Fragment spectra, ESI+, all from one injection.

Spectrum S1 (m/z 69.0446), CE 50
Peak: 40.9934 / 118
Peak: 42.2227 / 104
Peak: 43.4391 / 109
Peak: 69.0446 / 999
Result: Composition C3H5N2+; not identified further. Possibly formed in the source. RT 811 s.

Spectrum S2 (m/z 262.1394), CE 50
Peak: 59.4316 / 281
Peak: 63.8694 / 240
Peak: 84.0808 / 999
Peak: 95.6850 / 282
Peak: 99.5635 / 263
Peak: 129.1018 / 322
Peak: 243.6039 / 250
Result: Likely formula C10H19N3O5 ([M+H]+, ion C10H20N3O5+). A better scan would help confirm this. Confidence 0.93. RT 811 s.
Possible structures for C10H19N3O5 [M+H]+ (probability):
Alpha-Aspartyl-lysine, NCCCCC(NC(=O)C(N)CC(=O)O)C(=O)O (0.12)
other (0.88)
Peak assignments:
84.0808: C5H10N+
129.1018: C6H13N2O+

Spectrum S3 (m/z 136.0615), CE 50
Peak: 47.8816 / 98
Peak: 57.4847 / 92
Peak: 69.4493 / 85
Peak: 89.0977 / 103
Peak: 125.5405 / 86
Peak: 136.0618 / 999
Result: Composition C5H6N5+; not identified further. A better scan would help confirm this. RT 812 s.

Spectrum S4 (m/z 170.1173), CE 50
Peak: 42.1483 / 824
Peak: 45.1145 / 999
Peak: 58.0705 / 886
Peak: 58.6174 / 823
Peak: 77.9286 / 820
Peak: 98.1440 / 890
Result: Composition C9H16NO2+; not identified further. A better scan would help confirm this. Some main peaks are unassigned, so the spectrum may be mixed. RT 812 s.

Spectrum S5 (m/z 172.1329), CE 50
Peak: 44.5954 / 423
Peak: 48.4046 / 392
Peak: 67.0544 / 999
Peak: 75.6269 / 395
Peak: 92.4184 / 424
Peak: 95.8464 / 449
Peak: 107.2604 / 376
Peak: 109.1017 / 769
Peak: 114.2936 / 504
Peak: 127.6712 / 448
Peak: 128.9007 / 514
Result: Composition C9H18NO2+; not identified further. Some main peaks are unassigned, so the spectrum may be mixed. RT 812 s.

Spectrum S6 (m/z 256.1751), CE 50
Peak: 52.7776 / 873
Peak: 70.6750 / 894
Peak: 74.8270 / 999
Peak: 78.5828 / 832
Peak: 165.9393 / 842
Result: Ion formula probably C10H26NO6+. This ion alone may not settle the call. Some main peaks are unassigned, so the spectrum may be mixed. RT 812 s.

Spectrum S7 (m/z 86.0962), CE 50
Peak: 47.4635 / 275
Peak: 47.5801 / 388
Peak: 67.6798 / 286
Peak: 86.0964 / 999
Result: Ion formula probably C5H12N+. A better scan would help confirm this. RT 812 s.

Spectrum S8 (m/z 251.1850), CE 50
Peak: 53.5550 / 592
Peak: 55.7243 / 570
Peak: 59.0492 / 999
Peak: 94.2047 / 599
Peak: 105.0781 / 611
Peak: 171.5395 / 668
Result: Composition C12H27O5+; not identified further. A better scan would help confirm this. Some main peaks are unassigned, so the spectrum may be mixed. RT 813 s.

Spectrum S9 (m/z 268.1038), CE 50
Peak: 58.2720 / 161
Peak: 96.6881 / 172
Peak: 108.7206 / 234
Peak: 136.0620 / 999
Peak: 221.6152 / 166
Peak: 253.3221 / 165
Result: Composition C10H14N5O4+; not identified further. A better scan would help confirm this. Confidence 0.97. RT 813 s.
Possible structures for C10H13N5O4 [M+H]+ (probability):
2-(hydroxymethyl)-5-(2-imino-1H-purin-9-yl)oxolane-3,4-diol, N=c1nc2c(c[nH]1)ncn2C1OC(CO)C(O)C1O (0.14)
Adenosine, Nc1ncnc2c1ncn2C1OC(CO)C(O)C1O (0.05)
Nc1nncc2c1ncn2C1OC(CO)C(O)C1O (0.04)
other (0.77)
Peak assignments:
136.0620: C5H6N5+

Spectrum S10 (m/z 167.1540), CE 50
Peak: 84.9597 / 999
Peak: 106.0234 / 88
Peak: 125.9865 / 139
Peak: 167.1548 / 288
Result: Ion formula probably C10H19N2+. Some main peaks are unassigned, so the spectrum may be mixed. The spectrum may be mixed. RT 813 s.

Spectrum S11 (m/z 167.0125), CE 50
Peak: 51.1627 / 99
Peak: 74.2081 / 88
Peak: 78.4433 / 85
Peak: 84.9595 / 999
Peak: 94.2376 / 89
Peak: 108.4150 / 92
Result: Likely inorganic or metal-containing ion. A better scan would help confirm this. Confidence 0.78. RT 813 s.

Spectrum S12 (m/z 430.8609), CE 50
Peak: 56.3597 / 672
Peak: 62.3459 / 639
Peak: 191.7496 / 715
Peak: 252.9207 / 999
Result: Likely inorganic or metal-containing ion. A better scan would help confirm this. Confidence 0.78. RT 813 s.

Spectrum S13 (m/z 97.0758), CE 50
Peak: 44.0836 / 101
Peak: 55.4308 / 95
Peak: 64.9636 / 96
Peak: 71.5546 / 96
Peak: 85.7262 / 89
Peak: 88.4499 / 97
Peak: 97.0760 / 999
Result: Ion formula probably C5H9N2+. A better scan would help confirm this. RT 813 s.

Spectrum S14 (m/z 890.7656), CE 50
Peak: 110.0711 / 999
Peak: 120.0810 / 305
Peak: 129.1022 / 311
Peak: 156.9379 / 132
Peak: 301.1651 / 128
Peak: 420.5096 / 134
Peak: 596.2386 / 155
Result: No formula scored well. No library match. The spectrum may be mixed. RT 814 s.

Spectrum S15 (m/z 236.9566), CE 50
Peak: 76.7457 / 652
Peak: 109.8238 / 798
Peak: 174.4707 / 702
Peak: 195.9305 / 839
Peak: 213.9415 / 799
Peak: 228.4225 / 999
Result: Likely inorganic or metal-containing ion. A better scan would help confirm this. Confidence 0.78. RT 814 s.

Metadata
Species: Homo sapiens (uninfected)
Instrument: Thermo Orbitrap Exploris 240
Health: uninfected
Treatment: vehicle (DMSO)
Material: red blood cells
Time: 12 h
Sample: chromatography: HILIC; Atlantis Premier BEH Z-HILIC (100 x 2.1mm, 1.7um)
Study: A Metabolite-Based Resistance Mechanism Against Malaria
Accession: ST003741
